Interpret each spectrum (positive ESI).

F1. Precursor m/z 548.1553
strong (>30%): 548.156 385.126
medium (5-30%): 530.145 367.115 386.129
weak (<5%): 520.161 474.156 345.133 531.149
Likely formula C24H31NO10S ([M+Na]+, ion C24H31NNaO10S+). (p = 0.88). Elutes at 270 s.
Annotated peaks: m/z 367.115 C19H20NaO6+ (loss of C5H11NO4S); m/z 385.126 C19H22NaO7+ (loss of C5H9NO3S); m/z 520.161 C23H31NNaO9S+ (loss of CO); m/z 530.145 C24H29NNaO9S+ (loss of H2O); m/z 548.156 precursor

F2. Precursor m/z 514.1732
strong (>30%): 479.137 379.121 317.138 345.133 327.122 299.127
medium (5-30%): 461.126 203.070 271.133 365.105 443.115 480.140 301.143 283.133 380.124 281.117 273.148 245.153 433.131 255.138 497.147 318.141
Likely metal adduct ion. (p = 0.59). Elutes at 271 s.

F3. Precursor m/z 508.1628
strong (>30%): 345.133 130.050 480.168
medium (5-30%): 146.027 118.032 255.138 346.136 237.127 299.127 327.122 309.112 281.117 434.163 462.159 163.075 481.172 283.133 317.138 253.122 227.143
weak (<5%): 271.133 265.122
Tentative composition C24H30NO9S+. Likely class: Carboxylic acids and derivatives. (p = 0.60). Elutes at 271 s.
Annotated peaks: m/z 118.032 C4H8NOS+; m/z 130.050 C5H8NO3+; m/z 146.027 C5H8NO2S+; m/z 163.075 C10H11O2+; m/z 227.143 C16H19O+; m/z 237.127 C17H17O+; m/z 253.122 C17H17O2+; m/z 255.138 C17H19O2+; m/z 265.122 C18H17O2+; m/z 271.133 C17H19O3+; m/z 281.117 C18H17O3+; m/z 283.133 C18H19O3+; m/z 299.127 C18H19O4+; m/z 309.112 C19H17O4+ (loss of C5H13NO5S); m/z 327.122 C19H19O5+ (loss of C5H11NO4S); m/z 434.163 C22H28NO6S+ (loss of C2H2O3); m/z 462.159 C23H28NO7S+ (loss of CH2O2); m/z 480.168 C23H30NO8S+ (loss of CO)

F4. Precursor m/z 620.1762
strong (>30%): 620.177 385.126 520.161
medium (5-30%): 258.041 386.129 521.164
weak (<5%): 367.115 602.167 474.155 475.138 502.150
Formula candidates: C30H31NNaO12+ 0.15. Elutes at 271 s.

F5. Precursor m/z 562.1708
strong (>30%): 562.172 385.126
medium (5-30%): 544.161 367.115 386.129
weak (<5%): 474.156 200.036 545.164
Tentative composition C25H33NNaO10S+. Another ion of the same compound would help confirm this. (p = 0.88). Elutes at 272 s.
Annotated peaks: m/z 367.115 C19H20NaO6+ (loss of C6H13NO4S); m/z 385.126 C19H22NaO7+ (loss of C6H11NO3S); m/z 544.161 C25H31NNaO9S+ (loss of H2O); m/z 562.172 precursor

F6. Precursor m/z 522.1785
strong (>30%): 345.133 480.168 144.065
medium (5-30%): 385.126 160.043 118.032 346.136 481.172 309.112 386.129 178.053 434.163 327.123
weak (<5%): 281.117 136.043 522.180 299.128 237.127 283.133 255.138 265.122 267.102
Tentative composition C25H32NO9S+. Another ion of the same compound would help confirm this. (p = 0.85). Elutes at 274 s.
Annotated peaks: m/z 118.032 C4H8NOS+; m/z 136.043 C4H10NO2S+; m/z 144.065 C6H10NO3+; m/z 160.043 C6H10NO2S+; m/z 178.053 C6H12NO3S+; m/z 281.117 C18H17O3+; m/z 299.128 C18H19O4+; m/z 309.112 C19H17O4+; m/z 327.123 C19H19O5+ (loss of C6H13NO4S); m/z 434.163 C22H28NO6S+ (loss of C3H4O3); m/z 480.168 C23H30NO8S+ (loss of C2H2O); m/z 522.180 precursor

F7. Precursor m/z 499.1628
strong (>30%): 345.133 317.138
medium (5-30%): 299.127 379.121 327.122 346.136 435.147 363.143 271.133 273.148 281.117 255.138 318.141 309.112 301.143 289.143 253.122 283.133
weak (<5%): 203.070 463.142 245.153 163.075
Likely formula C23H30O10S ([M+H]+, ion C23H31O10S+). (p = 0.90). Elutes at 275 s.
Annotated peaks: m/z 203.070 C12H11O3+; m/z 245.153 C16H21O2+; m/z 253.122 C17H17O2+; m/z 255.138 C17H19O2+; m/z 271.133 C17H19O3+; m/z 273.148 C17H21O3+; m/z 281.117 C18H17O3+; m/z 283.133 C18H19O3+; m/z 289.143 C17H21O4+; m/z 299.127 C18H19O4+; m/z 301.143 C18H21O4+ (loss of C5H10O6S); m/z 327.122 C19H19O5+ (loss of C4H12O5S); m/z 379.121 C19H23O6S+ (loss of C4H8O4); m/z 435.147 C22H27O7S+ (loss of CH2O2 + H2O); m/z 463.142 C23H27O8S+ (loss of 2 H2O)

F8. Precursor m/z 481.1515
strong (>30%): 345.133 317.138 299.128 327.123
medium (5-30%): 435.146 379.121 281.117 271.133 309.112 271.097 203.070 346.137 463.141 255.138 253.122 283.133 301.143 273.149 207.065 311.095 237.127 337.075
Tentative composition C23H29O9S+. Another ion of the same compound would help confirm this. (p = 0.87). Elutes at 276 s.
Annotated peaks: m/z 203.070 C12H11O3+; m/z 207.065 C11H11O4+; m/z 237.127 C17H17O+; m/z 253.122 C17H17O2+; m/z 255.138 C17H19O2+; m/z 271.097 C16H15O4+; m/z 271.133 C17H19O3+; m/z 273.149 C17H21O3+; m/z 281.117 C18H17O3+; m/z 283.133 C18H19O3+ (loss of C5H10O6S); m/z 299.128 C18H19O4+ (loss of C5H10O5S); m/z 301.143 C18H21O4+ (loss of C5H8O5S); m/z 309.112 C19H17O4+ (loss of C4H12O5S); m/z 311.095 C15H19O5S+ (loss of C8H10O4); m/z 327.123 C19H19O5+ (loss of C4H10O4S); m/z 337.075 C16H17O6S+ (loss of C7H12O3); m/z 379.121 C19H23O6S+ (loss of C4H6O3); m/z 435.146 C22H27O7S+ (loss of CH2O2); m/z 463.141 C23H27O8S+ (loss of H2O)

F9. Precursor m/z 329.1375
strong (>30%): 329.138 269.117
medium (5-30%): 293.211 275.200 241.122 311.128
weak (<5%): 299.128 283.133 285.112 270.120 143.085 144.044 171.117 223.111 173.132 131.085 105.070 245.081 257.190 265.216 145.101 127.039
Tentative composition C19H21O5+. (p = 0.84). Elutes at 278 s.
Annotated peaks: m/z 105.070 C8H9+; m/z 131.085 C10H11+ (loss of C9H10O5); m/z 143.085 C11H11+ (loss of C8H10O5); m/z 145.101 C11H13+ (loss of C8H8O5); m/z 171.117 C13H15+ (loss of C6H6O5); m/z 173.132 C13H17+ (loss of C6H4O5); m/z 223.111 C16H15O+ (loss of C3H6O4); m/z 241.122 C16H17O2+ (loss of C3H4O3); m/z 245.081 C14H13O4+ (loss of C5H8O); m/z 269.117 C17H17O3+ (loss of C2H4O2); m/z 283.133 C18H19O3+ (loss of CH2O2); m/z 285.112 C17H17O4+ (loss of C2H4O); m/z 299.128 C18H19O4+ (loss of CH2O); m/z 311.128 C19H19O4+ (loss of H2O); m/z 329.138 precursor

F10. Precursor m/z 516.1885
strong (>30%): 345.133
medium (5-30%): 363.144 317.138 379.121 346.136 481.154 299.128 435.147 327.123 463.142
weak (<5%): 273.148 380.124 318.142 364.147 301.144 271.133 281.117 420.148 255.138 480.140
Tentative composition C23H34NO10S+. Another ion of the same compound would help confirm this. (p = 0.89). Elutes at 280 s.
Annotated peaks: m/z 273.148 C17H21O3+; m/z 299.128 C18H19O4+; m/z 379.121 C19H23O6S+ (loss of C4H11NO4); m/z 435.147 C22H27O7S+ (loss of CH7NO3); m/z 463.142 C23H27O8S+ (loss of 2 H2O + NH3); m/z 481.154 C23H29O9S+ (loss of H2O + NH3)

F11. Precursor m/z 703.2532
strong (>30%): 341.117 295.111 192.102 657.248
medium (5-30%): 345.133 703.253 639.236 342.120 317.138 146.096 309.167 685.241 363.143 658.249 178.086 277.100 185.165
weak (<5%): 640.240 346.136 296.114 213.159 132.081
Losses from the precursor: CH2O2 to 657.248, CH2O2 + H2O to 639.236. Fragments with one fitting formula: 146.096 C10H12N+. Elutes at 281 s.

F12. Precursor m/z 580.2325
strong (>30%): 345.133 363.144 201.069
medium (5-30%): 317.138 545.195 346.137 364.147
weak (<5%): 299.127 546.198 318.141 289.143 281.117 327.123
Losses from the precursor: H2O + NH3 to 545.195. Formula candidates: C35H34NO7+ 0.63; C27H38N3O9S+ 0.20. If C35H34NO7+: peaks explained: 545.195 C35H29O6+, 299.127 C18H19O4+, 201.069 C16H9+. Elutes at 282 s.

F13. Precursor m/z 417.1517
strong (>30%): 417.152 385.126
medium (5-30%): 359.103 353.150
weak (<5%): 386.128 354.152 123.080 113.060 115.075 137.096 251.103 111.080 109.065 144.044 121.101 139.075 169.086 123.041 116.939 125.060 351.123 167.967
Tentative composition C20H26NaO8+. (p = 0.83). Elutes at 283 s.
Annotated peaks: m/z 109.065 C7H9O+; m/z 111.080 C7H11O+; m/z 113.060 C6H9O2+; m/z 115.075 C6H11O2+; m/z 123.080 C8H11O+; m/z 137.096 C9H13O+; m/z 251.103 C15H16NaO2+ (loss of C5H10O6); m/z 385.126 C19H22NaO7+ (loss of CH4O); m/z 417.152 precursor

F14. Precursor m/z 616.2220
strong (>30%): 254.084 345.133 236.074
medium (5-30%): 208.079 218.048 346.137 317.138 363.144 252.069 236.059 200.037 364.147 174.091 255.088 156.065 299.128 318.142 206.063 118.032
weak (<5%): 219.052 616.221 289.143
Unassigned. Elutes at 283 s.

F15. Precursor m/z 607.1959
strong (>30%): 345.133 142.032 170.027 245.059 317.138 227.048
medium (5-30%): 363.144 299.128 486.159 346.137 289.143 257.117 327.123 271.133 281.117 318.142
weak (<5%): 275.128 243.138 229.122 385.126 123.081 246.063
Formula candidates: C28H35N2O11S+ 0.25. Elutes at 285 s.

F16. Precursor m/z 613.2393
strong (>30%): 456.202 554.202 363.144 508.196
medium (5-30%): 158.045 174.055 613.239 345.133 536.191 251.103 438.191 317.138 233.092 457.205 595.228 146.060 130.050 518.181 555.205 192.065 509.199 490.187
Tentative composition C31H37N2O11+. (p = 0.60). Elutes at 285 s.
Annotated peaks: m/z 130.050 C5H8NO3+; m/z 146.060 C9H8NO+; m/z 158.045 C6H8NO4+; m/z 174.055 C10H8NO2+; m/z 192.065 C10H10NO3+; m/z 233.092 C12H13N2O3+; m/z 251.103 C12H15N2O4+; m/z 438.191 C25H28NO6+ (loss of C6H9NO5); m/z 456.202 C25H30NO7+ (loss of C6H7NO4); m/z 490.187 C28H28NO7+ (loss of C3H9NO4); m/z 508.196 C28H30NO8+ (loss of C3H7NO3); m/z 518.181 C29H28NO8+ (loss of C2H9NO3); m/z 536.191 C29H30NO9+ (loss of C2H7NO2); m/z 554.202 C29H32NO10+ (loss of C2H5NO); m/z 595.228 C31H35N2O10+ (loss of H2O); m/z 613.239 precursor

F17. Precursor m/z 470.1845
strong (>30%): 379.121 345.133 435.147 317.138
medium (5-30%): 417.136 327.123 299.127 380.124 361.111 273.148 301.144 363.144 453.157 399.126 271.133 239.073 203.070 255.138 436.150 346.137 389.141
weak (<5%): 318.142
Tentative composition C22H32NO8S+. Another ion of the same compound would help confirm this. (p = 0.89). Elutes at 286 s.
Annotated peaks: m/z 203.070 C12H11O3+; m/z 239.073 C12H15O3S+; m/z 255.138 C17H19O2+; m/z 271.133 C17H19O3+ (loss of C5H13NO5S); m/z 273.148 C17H21O3+ (loss of C5H11NO5S); m/z 299.127 C18H19O4+ (loss of C4H13NO4S); m/z 301.144 C18H21O4+ (loss of C4H11NO4S); m/z 327.123 C19H19O5+ (loss of C3H13NO3S); m/z 361.111 C19H21O5S+ (loss of C3H11NO3); m/z 379.121 C19H23O6S+ (loss of C3H9NO2); m/z 389.141 C21H25O5S+ (loss of CH7NO3); m/z 399.126 C22H23O5S+ (loss of H9NO3); m/z 417.136 C22H25O6S+ (loss of 2 H2O + NH3); m/z 435.147 C22H27O7S+ (loss of H2O + NH3); m/z 453.157 C22H29O8S+ (loss of NH3)

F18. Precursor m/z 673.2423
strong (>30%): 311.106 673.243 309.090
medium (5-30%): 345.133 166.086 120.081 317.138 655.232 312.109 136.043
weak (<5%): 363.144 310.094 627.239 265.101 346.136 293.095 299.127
Fragments with one fitting formula: 120.081 C8H10N+. Formula candidates: C33H41N2O11S+ 0.32. Elutes at 286 s.

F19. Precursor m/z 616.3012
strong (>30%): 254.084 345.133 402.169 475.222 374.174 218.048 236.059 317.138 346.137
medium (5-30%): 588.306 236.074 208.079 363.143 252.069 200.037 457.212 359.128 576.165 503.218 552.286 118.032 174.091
Losses from the precursor: CO to 588.306, CH2O2 + H2O to 552.286. Elutes at 288 s.

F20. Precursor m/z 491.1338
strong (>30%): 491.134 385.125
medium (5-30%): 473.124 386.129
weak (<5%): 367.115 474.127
Losses from the precursor: H2O to 473.124. Elutes at 291 s.

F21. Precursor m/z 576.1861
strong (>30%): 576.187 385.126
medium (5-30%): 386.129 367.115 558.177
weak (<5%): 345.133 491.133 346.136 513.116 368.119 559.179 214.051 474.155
Likely formula C26H35NO10S ([M+Na]+, ion C26H35NNaO10S+). Another ion of the same compound would help confirm this. (p = 0.88). Elutes at 294 s.
Annotated peaks: m/z 367.115 C19H20NaO6+; m/z 558.177 C26H33NNaO9S+ (loss of H2O); m/z 576.187 precursor

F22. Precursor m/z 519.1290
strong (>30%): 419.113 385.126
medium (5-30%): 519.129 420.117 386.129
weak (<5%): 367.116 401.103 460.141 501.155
Likely formula C23H28O10S ([M+Na]+, ion C23H28NaO10S+). Another ion of the same compound would help confirm this. (p = 0.77). Elutes at 297 s.
Annotated peaks: m/z 385.126 C19H22NaO7+ (loss of C4H6O3S); m/z 401.103 C19H22NaO6S+ (loss of C4H6O4); m/z 419.113 C19H24NaO7S+ (loss of C4H4O3); m/z 519.129 precursor

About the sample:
Species: Streptomyces sp.
Acquired on: Q Exactive
Sample: extract: methanol; time: 14 days; medium: ISP-2 agar; material: culture extract; method: C18 reversed phase, positive mode DDA, Q Exactive
Data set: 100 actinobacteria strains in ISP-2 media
